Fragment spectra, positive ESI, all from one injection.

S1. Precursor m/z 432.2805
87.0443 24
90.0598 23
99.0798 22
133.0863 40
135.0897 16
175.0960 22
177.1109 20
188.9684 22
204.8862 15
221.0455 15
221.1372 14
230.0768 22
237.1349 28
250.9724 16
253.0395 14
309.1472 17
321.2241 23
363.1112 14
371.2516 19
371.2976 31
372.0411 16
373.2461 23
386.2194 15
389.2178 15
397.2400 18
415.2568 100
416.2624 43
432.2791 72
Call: The ion is C18H42NO10+. A better scan would help confirm this. Elutes at 2.7 min.

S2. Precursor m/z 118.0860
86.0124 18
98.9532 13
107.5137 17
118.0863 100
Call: Best ion formula, uncertain: C5H12NO2+. A better scan would help confirm this. Elutes at 2.7 min.

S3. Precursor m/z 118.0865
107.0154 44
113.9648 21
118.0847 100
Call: The ion is C5H12NO2+. A better scan would help confirm this. Elutes at 2.7 min.

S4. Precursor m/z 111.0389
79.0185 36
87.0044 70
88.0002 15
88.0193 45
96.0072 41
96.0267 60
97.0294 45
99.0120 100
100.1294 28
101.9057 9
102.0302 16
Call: No formula scored well. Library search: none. Elutes at 2.8 min.

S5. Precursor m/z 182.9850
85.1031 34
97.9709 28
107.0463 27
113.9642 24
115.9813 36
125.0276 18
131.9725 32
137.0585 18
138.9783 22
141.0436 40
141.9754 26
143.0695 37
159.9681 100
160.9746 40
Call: Likely inorganic or metal-containing ion. A better scan would help confirm this. Elutes at 2.9 min.

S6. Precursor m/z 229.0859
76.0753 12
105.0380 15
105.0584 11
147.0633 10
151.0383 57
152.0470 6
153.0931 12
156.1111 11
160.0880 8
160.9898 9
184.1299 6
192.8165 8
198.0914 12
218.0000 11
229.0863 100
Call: C14H13O3+; most likely C14H12O3 as [M+H]+. No structure assigned. Elutes at 3.0 min.

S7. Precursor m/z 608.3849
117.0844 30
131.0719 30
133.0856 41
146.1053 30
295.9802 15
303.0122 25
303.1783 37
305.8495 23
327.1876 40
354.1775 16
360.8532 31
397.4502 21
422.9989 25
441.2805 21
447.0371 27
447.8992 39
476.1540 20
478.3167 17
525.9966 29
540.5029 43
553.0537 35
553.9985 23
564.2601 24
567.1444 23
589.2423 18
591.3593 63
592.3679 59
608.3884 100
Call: Best ion formula, uncertain: C26H58NO14+. A better scan would help confirm this. Some main peaks are unassigned, so the spectrum may be mixed. Elutes at 3.0 min.

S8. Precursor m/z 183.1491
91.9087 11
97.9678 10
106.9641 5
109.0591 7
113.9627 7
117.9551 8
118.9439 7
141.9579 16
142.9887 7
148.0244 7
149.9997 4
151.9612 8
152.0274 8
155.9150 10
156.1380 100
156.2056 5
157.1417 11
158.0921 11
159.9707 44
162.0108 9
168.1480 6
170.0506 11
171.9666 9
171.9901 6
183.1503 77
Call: Best ion formula, uncertain: C10H19N2O+. This spectrum alone may not be enough to confirm it. Elutes at 3.1 min.

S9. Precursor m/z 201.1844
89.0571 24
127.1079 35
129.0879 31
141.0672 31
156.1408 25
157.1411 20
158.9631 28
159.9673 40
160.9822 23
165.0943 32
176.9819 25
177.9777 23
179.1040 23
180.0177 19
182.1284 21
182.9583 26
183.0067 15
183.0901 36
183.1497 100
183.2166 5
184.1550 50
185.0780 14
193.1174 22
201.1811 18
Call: Best ion formula, uncertain: C12H25O2+. A better scan would help confirm this. Some main peaks are unassigned, so the spectrum may be mixed. Elutes at 3.1 min.

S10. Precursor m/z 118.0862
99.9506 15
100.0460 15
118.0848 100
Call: Best ion formula, uncertain: C5H12NO2+. Elutes at 3.2 min.

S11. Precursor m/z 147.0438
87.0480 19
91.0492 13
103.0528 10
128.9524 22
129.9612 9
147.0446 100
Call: The ion is C9H7O2+. A better scan would help confirm this. Elutes at 3.3 min.

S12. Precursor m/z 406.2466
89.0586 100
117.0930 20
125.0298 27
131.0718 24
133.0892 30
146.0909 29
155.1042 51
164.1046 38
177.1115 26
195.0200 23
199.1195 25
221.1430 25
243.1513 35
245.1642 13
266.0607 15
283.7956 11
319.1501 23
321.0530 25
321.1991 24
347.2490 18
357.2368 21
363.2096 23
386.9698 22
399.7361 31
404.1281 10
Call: Small ions: 146.0909 C5H12N3O2+, 89.0586 C4H9O2+. Commonly read as 89.0586 (polyethylene glycol unit), though other structures fit. No formula scored well. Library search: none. Elutes at 3.3 min.

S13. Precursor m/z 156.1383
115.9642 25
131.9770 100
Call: Best ion formula, uncertain: C9H18NO+. Possibly formed in the source. Elutes at 3.4 min.

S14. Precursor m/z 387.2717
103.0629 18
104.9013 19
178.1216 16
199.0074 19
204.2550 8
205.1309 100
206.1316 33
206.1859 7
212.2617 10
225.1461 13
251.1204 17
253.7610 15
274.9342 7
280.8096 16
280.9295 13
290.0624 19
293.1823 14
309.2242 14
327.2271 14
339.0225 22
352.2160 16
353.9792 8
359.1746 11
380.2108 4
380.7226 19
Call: The ion is C20H36N4NaO2+. A better scan would help confirm this. Elutes at 3.4 min.

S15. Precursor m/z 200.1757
79.0587 6
97.0620 9
131.9725 6
141.0508 7
149.0275 8
156.1371 43 C9H18NO+
177.9778 8
181.1184 6
183.1483 100 C10H19N2O+
183.9277 6
184.1506 12
185.1700 5
200.1730 5
Call: Best ion formula, uncertain: C10H22N3O+. Another ion of the same compound would help confirm this. Elutes at 3.4 min.

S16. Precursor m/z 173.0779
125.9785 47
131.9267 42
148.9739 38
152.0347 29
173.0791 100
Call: Best ion formula, uncertain: C6H14NaO4+. Another ion of the same compound would help confirm this. Some main peaks are unassigned, so the spectrum may be mixed. Elutes at 3.5 min.

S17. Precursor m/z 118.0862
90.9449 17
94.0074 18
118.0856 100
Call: Best ion formula, uncertain: C5H12NO2+. Elutes at 3.5 min.

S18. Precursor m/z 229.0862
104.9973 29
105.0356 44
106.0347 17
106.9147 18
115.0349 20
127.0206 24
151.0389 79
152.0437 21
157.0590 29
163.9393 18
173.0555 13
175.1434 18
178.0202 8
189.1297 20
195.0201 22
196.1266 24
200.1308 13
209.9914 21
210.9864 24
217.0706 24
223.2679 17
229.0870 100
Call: C14H13O3+; most likely C14H12O3 as [M+H]+. No structure assigned. Some main peaks are unassigned, so the spectrum may be mixed. Elutes at 3.6 min.

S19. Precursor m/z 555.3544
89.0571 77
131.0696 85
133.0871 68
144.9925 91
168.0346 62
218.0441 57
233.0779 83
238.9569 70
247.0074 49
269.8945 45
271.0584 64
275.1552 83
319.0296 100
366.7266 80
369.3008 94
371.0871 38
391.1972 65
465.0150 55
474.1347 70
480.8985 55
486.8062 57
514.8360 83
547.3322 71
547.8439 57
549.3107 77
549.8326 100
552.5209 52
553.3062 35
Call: Best ion formula, uncertain: C26H47N6O7+. This spectrum alone may not be enough to confirm it. Some main peaks are unassigned, so the spectrum may be mixed. Elutes at 3.6 min.

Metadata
Organism listed for the study: Homo sapiens
MS platform: maXis
Study design: Personal beauty products brought in by volunteers were analysed by LC-MS/MS to catalogue ingredients that later appear on skin. The products were sampled before the study (T0) and when volunteers returned to their normal routine (weeks 7-9). Each run is one product from one volunteer.
Material: personal beauty product
Method: UPLC-Q-TOF maXis positive mode
Study: Personal Beauty products used during T0 and T7-T9
